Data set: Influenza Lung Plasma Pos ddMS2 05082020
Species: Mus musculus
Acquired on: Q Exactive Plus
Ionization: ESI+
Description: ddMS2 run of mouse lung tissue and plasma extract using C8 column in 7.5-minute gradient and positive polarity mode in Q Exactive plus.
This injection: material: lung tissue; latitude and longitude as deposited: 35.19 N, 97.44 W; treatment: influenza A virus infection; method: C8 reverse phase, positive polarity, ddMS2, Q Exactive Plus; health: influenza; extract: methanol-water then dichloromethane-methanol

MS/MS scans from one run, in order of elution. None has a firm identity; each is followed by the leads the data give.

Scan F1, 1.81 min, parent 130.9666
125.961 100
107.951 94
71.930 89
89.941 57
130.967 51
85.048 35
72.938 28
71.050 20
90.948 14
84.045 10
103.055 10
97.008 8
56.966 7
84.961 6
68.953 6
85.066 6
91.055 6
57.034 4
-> Likely inorganic or metal-containing ion. Confidence 0.80.

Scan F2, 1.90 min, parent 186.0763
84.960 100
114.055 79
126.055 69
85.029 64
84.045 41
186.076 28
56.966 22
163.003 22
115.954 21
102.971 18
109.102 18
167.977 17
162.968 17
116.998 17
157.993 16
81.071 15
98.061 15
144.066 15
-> Composition C8H12NO4+; not identified further. This scan alone may not settle the call.

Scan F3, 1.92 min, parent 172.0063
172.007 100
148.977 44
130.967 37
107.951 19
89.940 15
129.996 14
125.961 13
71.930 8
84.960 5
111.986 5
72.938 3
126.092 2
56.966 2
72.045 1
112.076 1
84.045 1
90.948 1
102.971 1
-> Likely inorganic or metal-containing ion. This scan alone may not settle the call. Confidence 0.78.

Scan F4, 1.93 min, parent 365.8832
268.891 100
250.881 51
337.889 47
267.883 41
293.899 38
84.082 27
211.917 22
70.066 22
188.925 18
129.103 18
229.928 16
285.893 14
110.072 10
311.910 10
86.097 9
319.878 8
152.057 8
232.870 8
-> Likely inorganic or metal-containing ion. Confidence 0.80.

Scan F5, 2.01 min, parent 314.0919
136.062 100 <C5H6N5+>
97.029 39 <C5H5O2+>
70.066 26 <C4H8N+>
84.081 16 <C5H10N+>
72.082 13 <C4H10N+>
314.091 11 <C11H16N5O4S+ precursor>
86.097 10 <C5H12N+>
110.072 8 <C5H8N3+>
129.103 6 <C6H13N2O+>
164.057 5 <C6H6N5O+>
71.016 5
296.082 4 <C11H14N5O3S+ loss of H2O>
84.045 4 <C4H6NO+>
56.050 4
116.071 3
60.045 3
91.055 3
152.057 3
-> Tentatively 5'-Deoxy-5'-(methylsulfinyl)adenosine, C[S+]([O-])CC1OC(n2cnc3c(N)ncnc32)C(O)C1O or a related isomer (C11H15N5O4S, [M+H]+). Confidence 0.62.
Chance of each structure for C11H15N5O4S [M+H]+: 5'-Deoxy-5'-(methylsulfinyl)adenosine, C[S+]([O-])CC1OC(n2cnc3c(N)ncnc32)C(O)C1O (29%) | none of these (71%)

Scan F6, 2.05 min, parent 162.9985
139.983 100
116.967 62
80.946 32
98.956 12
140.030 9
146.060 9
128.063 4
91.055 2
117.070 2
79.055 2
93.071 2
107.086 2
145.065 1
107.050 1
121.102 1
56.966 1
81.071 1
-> Likely inorganic or metal-containing ion. This scan alone may not settle the call. Confidence 0.77.

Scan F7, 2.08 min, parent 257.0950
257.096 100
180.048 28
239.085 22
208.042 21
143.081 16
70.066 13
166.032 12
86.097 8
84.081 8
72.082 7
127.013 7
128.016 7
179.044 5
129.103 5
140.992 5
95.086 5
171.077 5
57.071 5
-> Probably not a sample metabolite as such: iron adduct ion, FeC10H21N2O2+. Confidence 0.79.

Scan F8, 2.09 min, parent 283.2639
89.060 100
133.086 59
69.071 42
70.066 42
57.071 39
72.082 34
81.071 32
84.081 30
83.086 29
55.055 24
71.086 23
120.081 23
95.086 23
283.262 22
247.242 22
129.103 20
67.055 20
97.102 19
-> By mass alone: 97.102 C7H13+, 95.086 C7H11+, 89.060 C4H9O2+, 83.086 C6H11+, 81.071 C6H9+, 72.082 C4H10N+, 71.086 C5H11+, 70.066 C4H8N+, 69.071 C5H9+, 67.055 C5H7+, 57.071 C4H9+, 55.055 C4H7+. Commonly read as 89.060 (polyethylene glycol unit), 70.066 (proline immonium), though other structures fit. No formula scored well. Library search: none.

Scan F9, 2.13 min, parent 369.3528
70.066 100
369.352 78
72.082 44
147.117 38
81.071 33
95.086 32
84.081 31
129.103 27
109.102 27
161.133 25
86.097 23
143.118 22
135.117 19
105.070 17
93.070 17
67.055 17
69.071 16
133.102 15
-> By mass alone: 161.133 C12H17+, 147.117 C11H15+, 135.117 C10H15+, 133.102 C10H13+, 109.102 C8H13+, 105.070 C8H9+, 95.086 C7H11+, 93.070 C7H9+, 86.097 C5H12N+, 84.081 C5H10N+, 81.071 C6H9+, 72.082 C4H10N+, 70.066 C4H8N+, 69.071 C5H9+, 67.055 C5H7+. Commonly read as 86.097 (leucine or isoleucine immonium), 84.081 (lysine or pipecolate immonium), 70.066 (proline immonium), though other structures fit. No formula scored well. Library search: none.

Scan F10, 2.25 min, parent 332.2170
72.082 100 <C4H10N+>
201.124 58 <C9H17N2O3+>
74.061 43 <C3H8NO+>
173.129 36 <C8H17N2O2+>
86.097 32 <C5H12N+>
233.150 28 <C10H21N2O4+ loss of C5H9NO>
70.066 20 <C4H8N+>
128.108 16 <C7H14NO+>
132.102 12 <C6H14NO2+>
84.082 12 <C5H10N+>
120.081 9 <C8H10N+>
55.055 8 <C4H7+>
56.050 7 <C3H6N+>
129.103 6 <C6H13N2O+>
84.045 6 <C4H6NO+>
300.135 5
178.018 5
314.207 4
-> C15H30N3O5+; most likely C15H29N3O5 as [M+H]+. No structure assigned. Confidence 0.95.
Chance of each structure for C15H29N3O5 [M+H]+: Leu-Thr-Val, CC(C)CC(N)C(=O)NC(C(=O)NC(C(=O)O)C(C)C)C(C)O (7%) | Val-Thr-Leu, CC(C)CC(NC(=O)C(NC(=O)C(N)C(C)C)C(C)O)C(=O)O (7%) | none of these (86%)

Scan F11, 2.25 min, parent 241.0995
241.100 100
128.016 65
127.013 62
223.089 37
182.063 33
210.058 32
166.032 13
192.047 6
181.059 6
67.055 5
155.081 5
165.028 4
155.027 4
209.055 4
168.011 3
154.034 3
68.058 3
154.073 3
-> Probably not a sample metabolite as such: iron adduct ion, FeC10H21N2O+. Confidence 0.90.

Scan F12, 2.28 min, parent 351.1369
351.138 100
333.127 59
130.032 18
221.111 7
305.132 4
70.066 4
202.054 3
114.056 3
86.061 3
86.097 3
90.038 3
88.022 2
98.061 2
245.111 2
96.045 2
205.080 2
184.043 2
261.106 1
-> Ranked ion formulas (unconfirmed): C17H23N2O4S+ (100% of fragment height). If right, neutral C17H22N2O4S, [M+H]+. Under C17H23N2O4S+: peaks explained: 333.127 C17H21N2O3S+, 305.132 C16H21N2O2S+, 221.111 C12H17N2S+, 202.054 C8H12NO3S+, 130.032 C5H8NOS+, 114.056 C5H8NO2+, 90.038 C3H8NS+, 86.097 C5H12N+, 86.061 C4H8NO+, 70.066 C4H8N+. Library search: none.

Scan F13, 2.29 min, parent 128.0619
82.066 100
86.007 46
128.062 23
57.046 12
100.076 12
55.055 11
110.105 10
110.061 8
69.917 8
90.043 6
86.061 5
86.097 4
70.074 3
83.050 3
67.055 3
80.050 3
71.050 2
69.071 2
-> No formula scored well. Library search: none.

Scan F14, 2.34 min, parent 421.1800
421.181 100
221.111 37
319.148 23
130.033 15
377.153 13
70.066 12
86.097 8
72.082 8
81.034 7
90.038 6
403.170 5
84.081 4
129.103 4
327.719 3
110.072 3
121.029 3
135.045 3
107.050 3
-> Neutral losses: H2O to 403.170. By mass alone: 129.103 C6H13N2O+, 110.072 C5H8N3+, 107.050 C7H7O+, 86.097 C5H12N+, 84.081 C5H10N+, 81.034 C5H5O+, 72.082 C4H10N+, 70.066 C4H8N+. Commonly read as 86.097 (leucine or isoleucine immonium), 70.066 (proline immonium), though other structures fit. Ranked ion formulas (unconfirmed): C21H29N2O5S+ (93% of fragment height). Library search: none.

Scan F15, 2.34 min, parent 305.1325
305.132 100 <C16H21N2O2S+ precursor>
130.032 20 <C5H8NOS+>
221.111 10 <C12H17N2S+ loss of C4H4O2>
174.059 5 <C7H12NO2S+>
86.061 3 <C4H8NO+>
90.038 3 <C3H8NS+>
98.061 2 <C5H8NO+>
58.066 2 <C3H8N+>
156.048 1 <C7H10NOS+>
128.053 1 <C6H10NS+>
100.022 1 <C4H6NS+>
88.022 1 <C3H6NS+>
96.045 1 <C5H6NO+>
114.055 1 <C5H8NO2+>
164.053 1 <C9H10NS+>
72.045 1 <C3H6NO+>
85.029 1
146.063 1
-> C16H21N2O2S+; most likely C16H20N2O2S as [M+H]+. No structure assigned. Confidence 0.80.
